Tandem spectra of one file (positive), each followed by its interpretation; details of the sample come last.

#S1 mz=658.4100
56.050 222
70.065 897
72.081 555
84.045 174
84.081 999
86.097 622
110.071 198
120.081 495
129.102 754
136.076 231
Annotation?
Fragments with one fitting formula: 136.076 C8H10NO+, 129.102 C6H13N2O+, 120.081 C8H10N+, 110.071 C5H8N3+, 86.097 C5H12N+, 84.081 C5H10N+, 84.045 C4H6NO+, 72.081 C4H10N+, 70.065 C4H8N+, 56.050 C3H6N+. It comes off at 4.3 min.

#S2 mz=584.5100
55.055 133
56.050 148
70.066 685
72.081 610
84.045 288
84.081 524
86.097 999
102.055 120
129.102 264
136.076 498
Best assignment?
Fragments with one fitting formula: 136.076 C8H10NO+, 129.102 C6H13N2O+, 102.055 C4H8NO2+, 86.097 C5H12N+, 84.081 C5H10N+, 84.045 C4H6NO+, 72.081 C4H10N+, 70.066 C4H8N+, 56.050 C3H6N+, 55.055 C4H7+. It comes off at 4.3 min.

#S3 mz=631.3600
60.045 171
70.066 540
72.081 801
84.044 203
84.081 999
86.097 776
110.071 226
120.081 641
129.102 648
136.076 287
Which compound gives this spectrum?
Fragments with one fitting formula: 136.076 C8H10NO+, 129.102 C6H13N2O+, 120.081 C8H10N+, 110.071 C5H8N3+, 86.097 C5H12N+, 84.081 C5H10N+, 84.044 C4H6NO+, 72.081 C4H10N+, 70.066 C4H8N+, 60.045 C2H6NO+. Formula candidates: C34H51N2O9+ 0.10. It comes off at 4.2 min.

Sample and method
Organism: Mus musculus
Acquired on: Q Exactive
Preparation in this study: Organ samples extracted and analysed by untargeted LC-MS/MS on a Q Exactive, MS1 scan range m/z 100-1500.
Sex: female
Material: thymus
Project: ABX 3D Mouse Plates 22-28
MassIVE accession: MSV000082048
